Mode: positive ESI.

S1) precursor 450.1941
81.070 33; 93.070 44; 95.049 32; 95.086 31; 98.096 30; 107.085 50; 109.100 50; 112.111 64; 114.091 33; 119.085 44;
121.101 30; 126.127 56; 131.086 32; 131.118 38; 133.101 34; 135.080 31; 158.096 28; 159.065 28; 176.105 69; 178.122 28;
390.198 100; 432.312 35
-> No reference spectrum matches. Formula: undetermined. Fragments with one fitting formula: 159.065 C8H7N4+, 158.096 C11H12N+, 131.118 C6H15N2O+, 126.127 C8H16N+, 121.101 C9H13+, 114.091 C6H12NO+, 112.111 C7H14N+, 109.100 C8H13+, 107.085 C8H11+, 98.096 C6H12N+, 95.049 C6H7O+, 93.070 C7H9+, 81.070 C6H9+. Retention time: 358 s.

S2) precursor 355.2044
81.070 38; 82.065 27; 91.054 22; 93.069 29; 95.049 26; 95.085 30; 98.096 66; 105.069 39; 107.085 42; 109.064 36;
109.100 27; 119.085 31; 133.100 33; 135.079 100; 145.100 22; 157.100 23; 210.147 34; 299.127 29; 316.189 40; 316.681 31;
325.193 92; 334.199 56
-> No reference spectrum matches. Formula: undetermined. Neutral losses: CH2O to 325.193. Fragments with one fitting formula: 157.100 C12H13+, 145.100 C11H13+, 135.079 C9H11O+, 133.100 C10H13+, 119.085 C9H11+, 109.100 C8H13+, 109.064 C7H9O+, 107.085 C8H11+, 105.069 C8H9+, 98.096 C6H12N+, 95.085 C7H11+, 95.049 C6H7O+, 93.069 C7H9+, 91.054 C7H7+, 82.065 C5H8N+, 81.070 C6H9+. Retention time: 341 s.

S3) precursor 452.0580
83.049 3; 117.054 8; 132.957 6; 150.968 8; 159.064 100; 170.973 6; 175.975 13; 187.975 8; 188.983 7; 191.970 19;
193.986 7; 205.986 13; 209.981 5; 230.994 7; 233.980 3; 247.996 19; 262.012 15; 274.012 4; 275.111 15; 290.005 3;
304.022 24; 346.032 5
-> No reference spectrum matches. Formula: undetermined. Fragments with one fitting formula: 159.064 C7H11O4+, 117.054 C5H9O3+. Retention time: 375 s.

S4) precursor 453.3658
81.070 8 C6H9+; 84.080 4; 87.091 4; 88.075 12 C4H10NO+; 93.069 5 C7H9+; 107.085 6 C8H11+; 109.101 3; 112.075 8 C6H10NO+; 114.091 39 C6H12NO+; 119.085 4 C9H11+;
130.085 17 C6H12NO2+; 133.100 3; 135.116 11 C10H15+; 138.127 4; 147.112 100 C6H15N2O2+; 153.126 8 C10H17O+; 159.112 3; 197.164 12 C11H21N2O+; 215.174 85 C11H23N2O2+; 367.293 4;
385.304 10 C21H41N2O4+ loss of C5H8; 453.366 41 precursor
-> Ion C26H49N2O4+, likely [M+H]+ of C26H48N2O4; structure open. Retention time: 337 s.

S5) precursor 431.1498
81.070 3 C6H9+; 93.069 2; 95.049 3 C6H7O+; 95.085 2; 105.069 2; 107.085 2; 109.064 3; 109.100 3 C8H13+; 113.059 5 C6H9O2+; 114.091 2;
117.054 4 C5H9O3+; 119.085 2; 121.100 3; 147.079 2; 159.064 4 C7H11O4+; 164.106 2; 168.101 3; 171.064 3 C8H11O4+; 173.080 5 C8H13O4+; 311.108 26 C13H20NaO7+;
371.129 65 C15H24NaO9+ loss of C2H4O2; 431.150 100 precursor
-> Ion C17H28NaO11+, likely [M+Na]+ of C17H28O11; structure open. This scan alone may not settle the call. Retention time: 345 s.
Candidates for C17H28O11 [M+Na]+, with the chance of each: CC(=O)OCC(COCC(CO)OCC(COC(C)=O)OC(C)=O)OC(C)=O 0.16; CC(=O)OCC(COCC(O)COCC(COC(C)=O)OC(C)=O)OC(C)=O (in silico) 0.11; CC(=O)OCC(COCC(CO)OC(C)=O)OCC(COC(C)=O)OC(C)=O 0.08; not listed 0.65

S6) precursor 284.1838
85.028 12 C4H5O2+; 95.085 12 C7H11+; 97.064 11 C6H9O+; 107.085 9 C8H11+; 109.064 5 C7H9O+; 109.100 8 C8H13+; 121.064 7 C8H9O+; 125.095 34 C8H13O+; 137.095 31 C9H13O+; 139.074 9 C8H11O2+;
153.090 9 C9H13O2+; 155.106 11 C9H15O2+; 161.095 13; 163.074 11; 179.105 22 C11H15O2+; 181.085 6 C10H13O3+; 197.116 18 C11H17O3+ loss of C4H9NO; 203.105 8 C13H15O2+ loss of C2H11NO2; 221.116 42 C13H17O3+ loss of C2H9NO; 239.126 100 C13H19O4+ loss of C2H7N;
275.166 6; 284.181 13 precursor
-> Ion formula probably C15H26NO4+. This spectrum alone may not be enough to confirm it. Retention time: 352 s.

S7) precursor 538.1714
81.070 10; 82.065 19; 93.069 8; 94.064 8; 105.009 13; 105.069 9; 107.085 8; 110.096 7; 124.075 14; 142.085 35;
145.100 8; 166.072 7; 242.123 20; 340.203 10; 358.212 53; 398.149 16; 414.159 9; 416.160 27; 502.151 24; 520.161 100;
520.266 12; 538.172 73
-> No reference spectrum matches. Formula: undetermined. Neutral losses: H2O to 520.161, 2 H2O to 502.151. Fragments with one fitting formula: 145.100 C11H13+, 142.085 C7H12NO2+, 124.075 C7H10NO+, 110.096 C7H12N+, 107.085 C8H11+, 105.069 C8H9+, 94.064 C6H8N+, 93.069 C7H9+, 82.065 C5H8N+, 81.070 C6H9+. Retention time: 350 s.

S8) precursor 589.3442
79.054 4 C6H7+; 93.069 5 C7H9+; 94.065 5 C6H8N+; 96.080 5 C6H10N+; 105.069 6 C8H9+; 107.085 6 C8H11+; 114.091 9 C6H12NO+; 119.085 5 C9H11+; 133.064 10 C9H9O+; 133.100 6 C10H13+;
150.090 13 C9H12NO+; 168.101 4 C9H14NO2+; 178.122 8 C11H16NO+; 196.132 6 C11H18NO2+; 246.220 11 C17H28N+; 264.231 14 C17H30NO+; 336.252 6 C20H34NO3+; 450.298 4 C29H40NO3+; 527.344 15 C31H47N2O5+ loss of CH2O3; 545.355 100 C31H49N2O6+ loss of CO2;
571.414 11; 589.342 26 precursor
-> Ion formula probably C32H49N2O8+. Retention time: 366 s.

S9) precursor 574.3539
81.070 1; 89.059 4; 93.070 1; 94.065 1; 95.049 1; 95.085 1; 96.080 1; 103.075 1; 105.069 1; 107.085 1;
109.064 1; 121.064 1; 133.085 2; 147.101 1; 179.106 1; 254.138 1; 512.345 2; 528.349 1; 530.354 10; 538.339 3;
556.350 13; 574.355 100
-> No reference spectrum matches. Formula: undetermined. Fragments with one fitting formula: 147.101 C7H15O3+, 133.085 C6H13O3+, 121.064 C8H9O+, 109.064 C7H9O+, 107.085 C8H11+, 105.069 C8H9+, 103.075 C5H11O2+, 96.080 C6H10N+, 95.085 C7H11+, 95.049 C6H7O+, 94.065 C6H8N+, 93.070 C7H9+, 89.059 C4H9O2+, 81.070 C6H9+. Retention time: 359 s.

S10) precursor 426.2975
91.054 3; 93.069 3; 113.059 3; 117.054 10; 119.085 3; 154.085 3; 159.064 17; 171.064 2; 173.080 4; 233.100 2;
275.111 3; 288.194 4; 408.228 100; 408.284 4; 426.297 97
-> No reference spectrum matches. Formula: undetermined. Fragments with one fitting formula: 159.064 C7H11O4+, 117.054 C5H9O3+. Retention time: 347 s.

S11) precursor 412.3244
83.049 3; 89.059 7 C4H9O2+; 93.069 3; 95.049 4 C6H7O+; 95.085 3; 97.064 3; 99.080 5 C6H11O+; 101.096 4; 105.069 3; 107.085 5 C8H11+;
109.064 3; 109.101 4 C8H13+; 115.075 9 C6H11O2+; 117.090 100 C6H13O2+; 121.064 3; 123.116 4 C9H15+; 133.100 3; 175.132 42 C9H19O3+; 233.173 13; 245.176 4;
251.185 4 C12H27O5+; 367.267 35 C18H39O7+ loss of C2H7N
-> Ion formula probably C20H46NO7+. Retention time: 361 s.
Candidates for C20H42O7 [M+NH4]+, with the chance of each: CCOCC(C)OCC(C)OCC(C)OCC(C)OCC(C)OCC(C)O 0.32; CCOC(C)COC(C)COC(C)COC(C)COC(C)COC(C)CO 0.15; not listed 0.53

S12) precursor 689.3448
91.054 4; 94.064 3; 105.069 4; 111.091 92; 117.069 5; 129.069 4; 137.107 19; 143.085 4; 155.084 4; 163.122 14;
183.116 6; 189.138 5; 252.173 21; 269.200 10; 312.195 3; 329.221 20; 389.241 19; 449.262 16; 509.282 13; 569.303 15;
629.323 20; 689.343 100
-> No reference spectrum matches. Tentative formulas, best first: C32H53N2O14+, score 0.48. Neutral losses: C2H4O2 to 629.323, C6H12O6 to 509.282. Fragments with one fitting formula: 163.122 C10H15N2+, 137.107 C8H13N2+, 117.069 C9H9+, 111.091 C6H11N2+. Retention time: 349 s.

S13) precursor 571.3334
93.069 5 C7H9+; 94.065 7 C6H8N+; 95.085 4 C7H11+; 96.080 5 C6H10N+; 98.096 4 C6H12N+; 105.069 5 C8H9+; 107.085 5 C8H11+; 133.064 5 C9H9O+; 133.100 5 C10H13+; 150.090 9 C9H12NO+;
150.127 5 C10H16N+; 168.101 5 C9H14NO2+; 178.121 13 C11H16NO+; 196.132 6 C11H18NO2+; 318.241 7 C20H32NO2+; 450.297 6 C29H40NO3+; 479.352 4; 509.334 12 C31H45N2O4+ loss of CH2O3; 527.344 100 C31H47N2O5+ loss of CO2; 535.381 8;
553.390 11; 571.331 21 precursor
-> Ion C32H47N2O7+, likely [M+H]+ of C32H46N2O7; structure open. Retention time: 374 s.

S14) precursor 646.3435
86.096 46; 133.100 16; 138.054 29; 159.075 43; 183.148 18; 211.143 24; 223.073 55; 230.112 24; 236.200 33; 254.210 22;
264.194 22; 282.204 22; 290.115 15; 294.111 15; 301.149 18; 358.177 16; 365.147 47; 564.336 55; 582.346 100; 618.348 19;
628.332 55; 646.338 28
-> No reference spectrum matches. Formula: undetermined. Neutral losses: H2O to 628.332, CO to 618.348. Fragments with one fitting formula: 159.075 C6H11N2O3+, 138.054 C7H8NO2+, 133.100 C10H13+, 86.096 C5H12N+. Retention time: 354 s.

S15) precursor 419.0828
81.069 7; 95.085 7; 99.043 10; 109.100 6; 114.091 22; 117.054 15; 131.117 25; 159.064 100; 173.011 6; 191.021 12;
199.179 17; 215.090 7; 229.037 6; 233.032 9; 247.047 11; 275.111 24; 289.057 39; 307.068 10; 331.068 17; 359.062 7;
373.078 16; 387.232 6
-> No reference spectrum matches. Tentative formulas, best first: C16H20ClN2O9+, score 0.48; C17H20KN2O8+, score 0.30. Neutral losses: CH2O2 to 373.078. Fragments with one fitting formula: 159.064 C7H11O4+, 131.117 C6H15N2O+, 117.054 C5H9O3+, 114.091 C6H12NO+, 109.100 C8H13+, 99.043 C5H7O2+, 95.085 C7H11+, 81.069 C6H9+. Retention time: 378 s.

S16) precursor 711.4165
81.069 7 C6H9+; 84.080 5 C5H10N+; 91.054 6 C7H7+; 93.069 8 C7H9+; 95.048 7 C6H7O+; 107.085 18 C8H11+; 109.064 6 C7H9O+; 109.101 7 C8H13+; 110.096 16 C7H12N+; 112.075 5 C6H10NO+;
133.100 5 C10H13+; 135.080 38 C9H11O+; 135.116 11 C10H15+; 145.101 7 C11H13+; 157.100 5 C12H13+; 159.116 7 C12H15+; 171.116 4 C13H15+; 657.388 8; 675.399 18; 676.376 6;
693.407 54 C40H57N2O8+ loss of H2O; 711.418 100 precursor
-> Ion formula probably C40H59N2O9+. Retention time: 342 s.

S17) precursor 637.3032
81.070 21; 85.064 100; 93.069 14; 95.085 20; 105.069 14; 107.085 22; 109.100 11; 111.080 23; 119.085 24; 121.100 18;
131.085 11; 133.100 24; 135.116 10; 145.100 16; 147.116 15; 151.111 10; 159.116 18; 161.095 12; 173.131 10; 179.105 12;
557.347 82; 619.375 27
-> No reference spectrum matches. Tentative formulas, best first: C30H53O10S2+, score 0.46. Neutral losses: SO3 to 557.347. Fragments with one fitting formula: 173.131 C13H17+, 159.116 C12H15+, 151.111 C10H15O+, 147.116 C11H15+, 145.100 C11H13+, 135.116 C10H15+, 133.100 C10H13+, 131.085 C10H11+, 121.100 C9H13+, 119.085 C9H11+, 111.080 C7H11O+, 109.100 C8H13+, 107.085 C8H11+, 105.069 C8H9+, 95.085 C7H11+, 93.069 C7H9+, 85.064 C5H9O+, 81.070 C6H9+. Retention time: 382 s.

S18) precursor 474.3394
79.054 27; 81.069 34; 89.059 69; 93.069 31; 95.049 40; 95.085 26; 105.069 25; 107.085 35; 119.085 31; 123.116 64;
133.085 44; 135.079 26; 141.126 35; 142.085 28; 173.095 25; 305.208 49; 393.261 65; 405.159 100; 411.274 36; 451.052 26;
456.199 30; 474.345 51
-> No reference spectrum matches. Formula: undetermined. Fragments with one fitting formula: 142.085 C7H12NO2+, 141.126 C9H17O+, 135.079 C9H11O+, 133.085 C6H13O3+, 123.116 C9H15+, 119.085 C9H11+, 107.085 C8H11+, 105.069 C8H9+, 95.085 C7H11+, 95.049 C6H7O+, 93.069 C7H9+, 89.059 C4H9O2+, 81.069 C6H9+, 79.054 C6H7+. Retention time: 383 s.

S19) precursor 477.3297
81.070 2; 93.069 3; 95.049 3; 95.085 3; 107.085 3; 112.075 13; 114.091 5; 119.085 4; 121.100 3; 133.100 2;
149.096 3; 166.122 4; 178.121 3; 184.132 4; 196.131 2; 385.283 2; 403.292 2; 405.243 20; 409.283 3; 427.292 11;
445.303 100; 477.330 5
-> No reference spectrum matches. Tentative formulas, best first: C27H45N2O5+, score 0.70. Under C27H45N2O5+: peaks explained: 445.303 C26H41N2O4+, 427.292 C26H39N2O3+, 166.122 C10H16NO+, 114.091 C6H12NO+, 112.075 C6H10NO+. Neutral losses: CH4O to 445.303. Retention time: 347 s.

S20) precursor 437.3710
79.054 4 C6H7+; 81.069 20 C6H9+; 84.080 6 C5H10N+; 85.064 3; 93.069 7 C7H9+; 95.085 10 C7H11+; 97.064 4; 105.069 8 C8H9+; 107.085 10 C8H11+; 109.064 4 C7H9O+;
109.100 11 C8H13+; 114.091 80 C6H12NO+; 119.085 8 C9H11+; 121.100 8 C9H13+; 123.116 7 C9H15+; 131.117 100 C6H15N2O+; 133.100 7 C10H13+; 135.116 4; 143.117 14 C7H15N2O+; 147.116 10 C11H15+;
199.179 67 C11H23N2O+; 437.371 91 precursor
-> Ion C26H49N2O3+, likely [M+H]+ of C26H48N2O3; structure open. Retention time: 355 s.

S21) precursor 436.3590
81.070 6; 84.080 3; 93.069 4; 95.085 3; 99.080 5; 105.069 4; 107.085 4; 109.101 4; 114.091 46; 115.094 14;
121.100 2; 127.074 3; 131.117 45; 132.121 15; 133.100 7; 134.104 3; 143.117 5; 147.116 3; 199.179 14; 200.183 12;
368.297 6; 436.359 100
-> Ion formula probably C26H47N2O3+. The selected precursor is its M+1 isotope peak. Retention time: 338 s.

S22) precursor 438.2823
81.069 49 C6H9+; 84.080 71; 85.064 100 C5H9O+; 93.069 34 C7H9+; 95.085 38 C7H11+; 102.091 50; 107.085 70 C8H11+; 114.091 60; 121.100 31 C9H13+; 131.117 51;
143.117 87; 144.120 31; 147.080 36 C10H11O+; 163.074 35 C10H11O2+; 175.074 48 C11H11O2+; 177.090 28 C11H13O2+; 189.090 55 C12H13O2+; 227.105 28 C15H15O2+; 241.157 46; 283.167 57;
301.178 54; 420.271 46 C24H38NO5+ loss of H2O
-> Ion formula probably C24H40NO6+. Retention time: 352 s.

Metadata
Source given for the study: environmental samples
Acquired on: Q Exactive
Setting: BEAST 2018 mesocosm experiment
Bloom: 3
Material: sea spray aerosol
Study: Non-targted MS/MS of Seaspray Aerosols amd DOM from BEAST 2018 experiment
